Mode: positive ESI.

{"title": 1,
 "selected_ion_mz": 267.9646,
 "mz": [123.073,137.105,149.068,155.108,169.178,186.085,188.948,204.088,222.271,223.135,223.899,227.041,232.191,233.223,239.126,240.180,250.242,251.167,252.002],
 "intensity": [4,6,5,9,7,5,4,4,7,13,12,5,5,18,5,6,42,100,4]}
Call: Likely inorganic or metal-containing ion. A better scan would help confirm this. (p = 0.78). tR 88 s.

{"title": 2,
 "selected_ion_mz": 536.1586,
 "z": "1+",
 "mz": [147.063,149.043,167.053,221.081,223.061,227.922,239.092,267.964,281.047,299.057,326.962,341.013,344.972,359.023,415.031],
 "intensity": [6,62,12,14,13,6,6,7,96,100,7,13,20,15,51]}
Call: Likely siloxane background ion. (p = 0.95). tR 90 s.

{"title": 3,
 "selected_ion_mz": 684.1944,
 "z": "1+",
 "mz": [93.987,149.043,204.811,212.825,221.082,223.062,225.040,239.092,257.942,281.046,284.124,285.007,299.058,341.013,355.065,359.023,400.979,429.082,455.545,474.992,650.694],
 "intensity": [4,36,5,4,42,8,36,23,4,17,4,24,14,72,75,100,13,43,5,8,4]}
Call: Likely siloxane background ion. (p = 0.95). tR 98 s.

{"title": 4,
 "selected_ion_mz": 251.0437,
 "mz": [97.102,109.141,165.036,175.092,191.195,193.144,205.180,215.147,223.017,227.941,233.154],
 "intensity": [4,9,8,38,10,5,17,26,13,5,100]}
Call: Likely inorganic or metal-containing ion. A better scan would help confirm this. (p = 0.78). tR 111 s.

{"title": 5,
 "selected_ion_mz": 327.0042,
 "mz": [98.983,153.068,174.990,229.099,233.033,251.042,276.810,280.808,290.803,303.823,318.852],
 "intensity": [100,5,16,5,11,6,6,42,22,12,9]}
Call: Likely inorganic or metal-containing ion. (p = 0.80). tR 112 s.

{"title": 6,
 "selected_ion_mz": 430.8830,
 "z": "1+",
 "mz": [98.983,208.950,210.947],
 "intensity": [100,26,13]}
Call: Likely inorganic or metal-containing ion. (p = 0.80). tR 127 s.

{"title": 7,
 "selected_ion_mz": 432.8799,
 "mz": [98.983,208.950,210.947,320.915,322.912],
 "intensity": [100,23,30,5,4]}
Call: Likely inorganic or metal-containing ion. (p = 0.80). tR 128 s.

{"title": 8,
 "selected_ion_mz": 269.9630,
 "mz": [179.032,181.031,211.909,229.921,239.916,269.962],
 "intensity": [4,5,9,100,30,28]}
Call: Likely inorganic or metal-containing ion. (p = 0.80). tR 138 s.

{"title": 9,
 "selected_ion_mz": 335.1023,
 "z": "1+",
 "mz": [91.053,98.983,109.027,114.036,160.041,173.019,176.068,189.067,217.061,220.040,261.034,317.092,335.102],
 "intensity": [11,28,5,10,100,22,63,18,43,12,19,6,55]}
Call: Formula candidates: C11H19N4O6S+ (score 0.10, explains 75%). tR 160 s.

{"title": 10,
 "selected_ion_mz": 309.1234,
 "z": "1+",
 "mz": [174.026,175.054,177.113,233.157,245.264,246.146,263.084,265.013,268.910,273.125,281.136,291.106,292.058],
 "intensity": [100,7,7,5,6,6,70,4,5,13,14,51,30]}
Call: Ion formula probably C18H17N2O3+. Some main peaks are unassigned, so the spectrum may be mixed. tR 167 s.

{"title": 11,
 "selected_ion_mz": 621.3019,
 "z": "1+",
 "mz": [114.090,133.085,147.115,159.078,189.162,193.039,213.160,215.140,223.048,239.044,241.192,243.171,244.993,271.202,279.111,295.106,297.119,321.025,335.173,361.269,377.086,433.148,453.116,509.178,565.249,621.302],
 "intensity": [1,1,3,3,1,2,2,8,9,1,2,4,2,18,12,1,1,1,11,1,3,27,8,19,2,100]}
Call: Formula candidates: C31H45N2O11+ (score 0.12, explains 90%). tR 181 s.

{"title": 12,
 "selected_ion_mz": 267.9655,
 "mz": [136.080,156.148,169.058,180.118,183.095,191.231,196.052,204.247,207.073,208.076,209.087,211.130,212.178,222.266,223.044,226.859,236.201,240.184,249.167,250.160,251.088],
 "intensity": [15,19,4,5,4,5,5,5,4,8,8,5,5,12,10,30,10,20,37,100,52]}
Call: Likely inorganic or metal-containing ion. A better scan would help confirm this. (p = 0.78). tR 251 s.

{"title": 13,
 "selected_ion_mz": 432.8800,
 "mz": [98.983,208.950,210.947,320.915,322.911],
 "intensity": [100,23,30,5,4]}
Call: Likely inorganic or metal-containing ion. (p = 0.80). tR 254 s.

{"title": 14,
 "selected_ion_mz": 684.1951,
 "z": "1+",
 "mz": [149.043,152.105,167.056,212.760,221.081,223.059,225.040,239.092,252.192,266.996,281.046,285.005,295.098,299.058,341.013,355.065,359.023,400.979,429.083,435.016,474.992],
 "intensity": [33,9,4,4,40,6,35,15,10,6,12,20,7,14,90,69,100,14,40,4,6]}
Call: Likely siloxane background ion. (p = 0.95). tR 268 s.

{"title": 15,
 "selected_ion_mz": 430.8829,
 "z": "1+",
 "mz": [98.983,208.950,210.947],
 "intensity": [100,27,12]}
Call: Likely inorganic or metal-containing ion. (p = 0.80). tR 276 s.

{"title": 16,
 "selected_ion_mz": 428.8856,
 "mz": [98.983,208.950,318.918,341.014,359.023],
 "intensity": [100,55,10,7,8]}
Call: Likely inorganic or metal-containing ion. (p = 0.80). tR 280 s.

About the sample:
Sample origin: Homo sapiens
Acquired on: LTQ Orbitrap Velos
Treatment: pandemic H1N1 influenza virus (Cal04)
Material: cultured lung cells, lipid extract
Method: lipidomics LC-MS/MS, positive mode, C18 column, LTQ Orbitrap Velos
Extract: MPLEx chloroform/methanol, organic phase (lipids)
Strain: Calu-3
Time: 7 h
Title: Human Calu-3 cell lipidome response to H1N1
Tags: omics, lipidomics, H7N9
